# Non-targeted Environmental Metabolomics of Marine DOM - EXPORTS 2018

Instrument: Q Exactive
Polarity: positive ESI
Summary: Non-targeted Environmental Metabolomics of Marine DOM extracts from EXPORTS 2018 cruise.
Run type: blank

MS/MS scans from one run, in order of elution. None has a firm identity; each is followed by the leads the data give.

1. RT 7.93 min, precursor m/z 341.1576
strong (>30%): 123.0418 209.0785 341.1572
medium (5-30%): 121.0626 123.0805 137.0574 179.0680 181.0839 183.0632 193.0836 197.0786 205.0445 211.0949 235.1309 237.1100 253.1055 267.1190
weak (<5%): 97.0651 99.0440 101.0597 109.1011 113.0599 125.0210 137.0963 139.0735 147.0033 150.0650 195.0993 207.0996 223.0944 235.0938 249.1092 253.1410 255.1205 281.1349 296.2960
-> Ion C15H26NaO7+, likely [M+Na]+ of C15H26O7; structure open.
Assigned peaks: 97.0651 = C6H9O+ | 99.0440 = C5H7O2+ | 101.0597 = C5H9O2+ | 109.1011 = C8H13+ | 113.0599 = C6H9O2+ | 121.0626 = C6H10NaO+ | 125.0210 = C4H6NaO3+ | 137.0963 = C9H13O+ | 139.0735 = C6H12NaO2+ | 179.0680 = C8H12NaO3+ | 181.0839 = C8H14NaO3+ | 183.0632 = C7H12NaO4+ | 193.0836 = C9H14NaO3+ | 195.0993 = C9H16NaO3+ | 197.0786 = C8H14NaO4+ | 207.0996 = C10H16NaO3+ | 209.0785 = C9H14NaO4+ | 211.0949 = C9H16NaO4+ | 223.0944 = C10H16NaO4+ | 235.0938 = C11H16NaO4+ | 235.1309 = C12H20NaO3+ | 237.1100 = C11H18NaO4+ | 249.1092 = C12H18NaO4+ | 253.1055 = C11H18NaO5+ | 253.1410 = C12H22NaO4+ | 255.1205 = C11H20NaO5+ | 341.1572 = C15H26NaO7+ (precursor)

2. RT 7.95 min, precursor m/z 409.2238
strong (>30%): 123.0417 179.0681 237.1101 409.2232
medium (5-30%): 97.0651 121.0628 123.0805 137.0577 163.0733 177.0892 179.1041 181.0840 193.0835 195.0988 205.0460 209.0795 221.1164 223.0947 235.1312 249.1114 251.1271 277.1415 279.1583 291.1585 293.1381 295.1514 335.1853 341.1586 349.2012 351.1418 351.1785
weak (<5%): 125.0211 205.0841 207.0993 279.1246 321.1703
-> Fragments with one fitting formula: 97.0651 C6H9O+.

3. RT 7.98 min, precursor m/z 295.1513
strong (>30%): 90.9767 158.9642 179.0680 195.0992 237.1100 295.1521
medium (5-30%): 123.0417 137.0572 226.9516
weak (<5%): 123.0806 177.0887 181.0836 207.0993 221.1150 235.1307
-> Ion formula probably C14H24NaO5+.
Assigned peaks: 179.0680 = C8H12NaO3+ | 195.0992 = C9H16NaO3+ | 237.1100 = C11H18NaO4+ | 295.1521 = C14H24NaO5+ (precursor)

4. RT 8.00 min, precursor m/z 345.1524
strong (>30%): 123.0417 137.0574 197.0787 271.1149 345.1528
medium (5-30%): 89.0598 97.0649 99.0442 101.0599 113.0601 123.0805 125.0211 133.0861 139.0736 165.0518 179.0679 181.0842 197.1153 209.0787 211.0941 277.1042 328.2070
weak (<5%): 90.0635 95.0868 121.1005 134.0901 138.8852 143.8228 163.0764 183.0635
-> Ion C14H26NaO8+, likely [M+Na]+ of C14H26O8; structure open.
Assigned peaks: 89.0598 = C4H9O2+ | 97.0649 = C6H9O+ | 99.0442 = C5H7O2+ | 101.0599 = C5H9O2+ | 113.0601 = C6H9O2+ | 121.1005 = C9H13+ | 125.0211 = C4H6NaO3+ | 133.0861 = C6H13O3+ | 139.0736 = C6H12NaO2+ | 163.0764 = C10H11O2+ | 165.0518 = C7H10NaO3+ | 179.0679 = C8H12NaO3+ | 181.0842 = C8H14NaO3+ | 183.0635 = C7H12NaO4+ | 197.0787 = C8H14NaO4+ | 197.1153 = C9H18NaO3+ | 209.0787 = C9H14NaO4+ | 211.0941 = C9H16NaO4+ | 271.1149 = C11H20NaO6+ | 345.1528 = C14H26NaO8+ (precursor)

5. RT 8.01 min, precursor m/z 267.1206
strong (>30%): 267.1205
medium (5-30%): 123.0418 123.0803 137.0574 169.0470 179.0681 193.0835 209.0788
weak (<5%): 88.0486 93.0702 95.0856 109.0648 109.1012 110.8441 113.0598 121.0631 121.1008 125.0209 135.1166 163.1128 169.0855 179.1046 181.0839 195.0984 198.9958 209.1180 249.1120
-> Ion C12H20NaO5+, likely [M+Na]+ of C12H20O5; structure open.
Assigned peaks: 93.0702 = C7H9+ | 95.0856 = C7H11+ | 109.0648 = C7H9O+ | 109.1012 = C8H13+ | 113.0598 = C6H9O2+ | 121.0631 = C6H10NaO+ | 121.1008 = C9H13+ | 125.0209 = C4H6NaO3+ | 135.1166 = C10H15+ | 163.1128 = C11H15O+ | 169.0470 = C6H10NaO4+ | 169.0855 = C9H13O3+ | 179.0681 = C8H12NaO3+ | 179.1046 = C9H16NaO2+ | 181.0839 = C8H14NaO3+ | 193.0835 = C9H14NaO3+ | 195.0984 = C9H16NaO3+ | 209.0788 = C9H14NaO4+ | 209.1180 = C12H17O3+ | 267.1205 = C12H20NaO5+ (precursor)

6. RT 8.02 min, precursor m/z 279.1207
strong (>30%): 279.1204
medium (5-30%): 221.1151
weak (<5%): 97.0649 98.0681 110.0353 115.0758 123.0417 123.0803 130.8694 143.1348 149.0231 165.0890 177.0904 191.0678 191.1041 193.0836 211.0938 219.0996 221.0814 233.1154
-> Ion C13H20NaO5+, likely [M+Na]+ of C13H20O5; structure open.
Assigned peaks: 97.0649 = C6H9O+ | 115.0758 = C6H11O2+ | 165.0890 = C8H14NaO2+ | 177.0904 = C11H13O2+ | 191.0678 = C9H12NaO3+ | 191.1041 = C10H16NaO2+ | 193.0836 = C9H14NaO3+ | 211.0938 = C9H16NaO4+ | 219.0996 = C11H16NaO3+ | 221.1151 = C11H18NaO3+ | 233.1154 = C12H18NaO3+ | 279.1204 = C13H20NaO5+ (precursor)

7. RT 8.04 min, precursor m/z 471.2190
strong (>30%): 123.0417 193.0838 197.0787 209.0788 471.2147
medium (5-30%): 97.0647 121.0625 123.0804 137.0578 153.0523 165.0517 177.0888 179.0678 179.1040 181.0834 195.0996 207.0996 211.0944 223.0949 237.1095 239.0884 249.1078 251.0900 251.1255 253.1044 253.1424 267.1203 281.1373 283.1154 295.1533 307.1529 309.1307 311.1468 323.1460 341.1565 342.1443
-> Formula candidates: C21H36NaO10+ 0.14. Fragments with one fitting formula: 97.0647 C6H9O+.

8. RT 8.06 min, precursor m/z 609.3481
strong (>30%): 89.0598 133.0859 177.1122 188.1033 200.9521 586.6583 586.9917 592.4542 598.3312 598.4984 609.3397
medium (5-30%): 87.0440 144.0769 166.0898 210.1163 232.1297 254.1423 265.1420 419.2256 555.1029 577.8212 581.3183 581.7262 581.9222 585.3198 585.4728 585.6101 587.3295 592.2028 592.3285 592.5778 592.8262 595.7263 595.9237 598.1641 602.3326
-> Mass differences fit C2H4 to 581.3183. Fragments with one fitting formula: 144.0769 C5H10N3O2+, 133.0859 C6H13O3+, 89.0598 C4H9O2+, 87.0440 C4H7O2+. Possible markers: 133.0859 (polyethylene glycol unit), 89.0598 (polyethylene glycol unit).
